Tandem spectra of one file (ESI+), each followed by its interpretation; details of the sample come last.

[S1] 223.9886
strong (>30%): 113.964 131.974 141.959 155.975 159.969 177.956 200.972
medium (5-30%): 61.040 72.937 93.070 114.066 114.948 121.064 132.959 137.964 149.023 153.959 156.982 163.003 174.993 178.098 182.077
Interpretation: Likely inorganic or metal-containing ion. (p = 0.80). RT = 5.4 min

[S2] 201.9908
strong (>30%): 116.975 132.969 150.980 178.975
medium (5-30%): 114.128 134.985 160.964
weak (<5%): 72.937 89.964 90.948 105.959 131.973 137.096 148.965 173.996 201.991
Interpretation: Likely inorganic or metal-containing ion. (p = 0.80). RT = 5.4 min

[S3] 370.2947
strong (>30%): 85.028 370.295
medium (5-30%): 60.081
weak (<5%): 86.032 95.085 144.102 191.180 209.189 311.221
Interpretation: Likely formula C21H40NO4 ([M]+, ion C21H40NO4+). (p = 0.89). RT = 5.5 min.
Fragment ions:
370.295 C21H40NO4+ (precursor)
311.221 C18H31O4+ (C3H9N lost)
85.028 C4H5O2+
60.081 C3H10N+

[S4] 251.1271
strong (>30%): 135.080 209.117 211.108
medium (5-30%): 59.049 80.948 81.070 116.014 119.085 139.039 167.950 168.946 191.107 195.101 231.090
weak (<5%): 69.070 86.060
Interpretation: Likely formula C14H18O4 ([M+H]+, ion C14H19O4+). (p = 0.81). RT = 5.5 min.
Fragment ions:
209.117 C12H17O3+ (C2H2O lost)
195.101 C11H15O3+ (C3H4O lost)
191.107 C12H15O2+ (C2H4O2 lost)
139.039 C7H7O3+ (C7H12O lost)
135.080 C9H11O+ (C5H8O3 lost)
119.085 C9H11+ (C5H8O4 lost)
81.070 C6H9+ (C8H10O4 lost)
69.070 C5H9+ (C9H10O4 lost)
59.049 C3H7O+ (C11H12O3 lost)

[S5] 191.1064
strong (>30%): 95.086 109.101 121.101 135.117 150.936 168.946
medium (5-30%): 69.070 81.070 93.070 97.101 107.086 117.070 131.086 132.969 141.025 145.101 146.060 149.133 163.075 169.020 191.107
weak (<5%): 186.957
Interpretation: Composition C12H15O2+; not identified further. (p = 0.91). RT = 5.4 min.
Fragment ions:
191.107 C12H15O2+ (precursor)
163.075 C10H11O2+ (C2H4 lost)
145.101 C11H13+ (CH2O2 lost)
135.117 C10H15+ (C2O2 lost)
131.086 C10H11+ (C2H4O2 lost)
121.101 C9H13+ (C3H2O2 lost)
117.070 C9H9+ (C3H6O2 lost)
109.101 C8H13+ (C4H2O2 lost)
107.086 C8H11+ (C4H4O2 lost)
95.086 C7H11+ (C5H4O2 lost)
93.070 C7H9+ (C5H6O2 lost)
81.070 C6H9+ (C6H6O2 lost)
69.070 C5H9+ (C7H6O2 lost)

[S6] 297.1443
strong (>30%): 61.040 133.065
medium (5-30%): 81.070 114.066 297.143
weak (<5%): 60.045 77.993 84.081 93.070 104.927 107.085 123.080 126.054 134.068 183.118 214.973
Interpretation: Ion formula probably C14H21N2O5+. The call may need more than this one scan. (p = 0.52). RT = 5.4 min.
Fragment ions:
297.143 C14H21N2O5+ (precursor)
133.065 C9H9O+ (C5H12N2O4 lost)
126.054 C6H8NO2+ (C8H13NO3 lost)
123.080 C8H11O+ (C6H10N2O4 lost)
107.085 C8H11+ (C6H10N2O5 lost)
81.070 C6H9+
60.045 C2H6NO+

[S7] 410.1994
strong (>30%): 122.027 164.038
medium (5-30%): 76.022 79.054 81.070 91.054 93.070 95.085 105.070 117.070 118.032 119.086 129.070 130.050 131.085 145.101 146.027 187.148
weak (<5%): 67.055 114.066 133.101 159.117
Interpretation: Likely formula C21H31NO5S ([M+H]+, ion C21H32NO5S+). (p = 0.78). RT = 5.4 min.
Fragment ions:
187.148 C14H19+
164.038 C5H10NO3S+
146.027 C5H8NO2S+
145.101 C11H13+
131.085 C10H11+
130.050 C5H8NO3+
129.070 C10H9+
122.027 C3H8NO2S+
119.086 C9H11+
118.032 C4H8NOS+
117.070 C9H9+
105.070 C8H9+
95.085 C7H11+
93.070 C7H9+
91.054 C7H7+
81.070 C6H9+
79.054 C6H7+
76.022 C2H6NS+
Ranked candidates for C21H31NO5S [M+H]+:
CCCCCC=CC=CC=CC=CC(CC(=O)O)SCC(NC(C)=O)C(=O)O (in silico) (20%)
other (80%)

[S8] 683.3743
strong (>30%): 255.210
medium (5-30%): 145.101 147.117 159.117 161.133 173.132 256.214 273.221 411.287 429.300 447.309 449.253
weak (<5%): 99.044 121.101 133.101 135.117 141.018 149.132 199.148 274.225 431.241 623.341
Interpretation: Small ions: 173.132 C13H17+, 161.133 C12H17+, 159.117 C12H15+, 147.117 C11H15+, 145.101 C11H13+. Ranked ion formulas (unconfirmed): C34H55N2O12+ 0.15. RT = 5.4 min

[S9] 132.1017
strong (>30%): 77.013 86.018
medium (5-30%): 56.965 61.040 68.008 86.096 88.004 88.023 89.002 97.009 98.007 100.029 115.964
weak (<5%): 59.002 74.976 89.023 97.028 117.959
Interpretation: Likely formula C6H13NO2 ([M+H]+, ion C6H14NO2+). Much of the strong signal is not assigned to this ion. RT = 5.4 min

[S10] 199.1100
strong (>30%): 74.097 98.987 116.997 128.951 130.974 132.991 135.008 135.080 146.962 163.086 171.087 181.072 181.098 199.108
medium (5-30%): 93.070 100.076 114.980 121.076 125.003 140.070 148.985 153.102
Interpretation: Small ions: 135.080 C9H11O+, 121.076 C7H9N2+, 93.070 C7H9+, 74.097 C4H12N+. RT = 5.4 min

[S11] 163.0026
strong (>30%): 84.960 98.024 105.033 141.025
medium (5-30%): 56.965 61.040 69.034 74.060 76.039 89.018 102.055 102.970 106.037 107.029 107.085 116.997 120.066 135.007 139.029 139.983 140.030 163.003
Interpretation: Losses from the precursor: CO to 135.007, CH2O2 to 116.997. Small ions: 98.024 C4H4NO2+. RT = 5.4 min

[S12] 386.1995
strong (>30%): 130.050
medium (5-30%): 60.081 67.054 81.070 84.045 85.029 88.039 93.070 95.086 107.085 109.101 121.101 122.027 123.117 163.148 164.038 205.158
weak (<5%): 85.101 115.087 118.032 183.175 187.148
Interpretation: Likely formula C19H31NO5S ([M+H]+, ion C19H32NO5S+). (p = 0.79). RT = 5.4 min.
Fragment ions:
205.158 C14H21O+ (C5H11NO4S lost)
187.148 C14H19+ (C5H13NO5S lost)
164.038 C5H10NO3S+
163.148 C12H19+
130.050 C5H8NO3+
123.117 C9H15+
122.027 C3H8NO2S+
121.101 C9H13+
109.101 C8H13+
107.085 C8H11+
95.086 C7H11+
93.070 C7H9+
88.039 C3H6NO2+
85.101 C6H13+
85.029 C4H5O2+
84.045 C4H6NO+
81.070 C6H9+
67.054 C5H7+
60.081 C3H10N+

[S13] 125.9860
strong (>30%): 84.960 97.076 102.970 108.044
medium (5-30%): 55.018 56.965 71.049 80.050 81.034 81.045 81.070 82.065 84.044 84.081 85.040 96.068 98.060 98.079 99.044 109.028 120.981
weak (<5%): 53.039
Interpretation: Unknown. RT = 5.5 min

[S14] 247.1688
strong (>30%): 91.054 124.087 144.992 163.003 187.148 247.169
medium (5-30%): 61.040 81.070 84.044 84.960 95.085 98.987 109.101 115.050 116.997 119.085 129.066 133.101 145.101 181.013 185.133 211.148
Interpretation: Composition C16H23O2+; not identified further. This scan alone may not settle the call. RT = 5.4 min

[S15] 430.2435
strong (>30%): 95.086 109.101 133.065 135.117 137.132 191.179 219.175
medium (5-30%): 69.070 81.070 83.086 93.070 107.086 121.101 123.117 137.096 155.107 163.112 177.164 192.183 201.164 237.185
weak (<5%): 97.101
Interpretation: Likely formula C21H32O8 ([M+NH4]+, ion C21H36NO8+). (p = 0.88). RT = 5.4 min.
Fragment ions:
237.185 C15H25O2+ (C6H11NO6 lost)
219.175 C15H23O+
201.164 C15H21+
191.179 C14H23+
177.164 C13H21+
163.112 C11H15O+
155.107 C9H15O2+
137.132 C10H17+
137.096 C9H13O+
135.117 C10H15+
133.065 C9H9O+
123.117 C9H15+
121.101 C9H13+
109.101 C8H13+
107.086 C8H11+
97.101 C7H13+
95.086 C7H11+
93.070 C7H9+
83.086 C6H11+
81.070 C6H9+
69.070 C5H9+
Ranked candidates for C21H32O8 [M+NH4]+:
CC(C)=CCCC(C)=CCCC(C)=CC(=O)OC1OC(C(=O)O)C(O)C(O)C1O (in silico) (16%)
other (84%)

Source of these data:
Organism or sample type: Homo sapiens
MS platform: Q Exactive
Preparation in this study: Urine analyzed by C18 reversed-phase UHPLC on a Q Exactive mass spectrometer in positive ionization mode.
Sample: clinical group: type 1 diabetes; method: C18 RP-UHPLC positive mode, Q Exactive; material: urine
Data set: SEED Grants - - Urine
Repository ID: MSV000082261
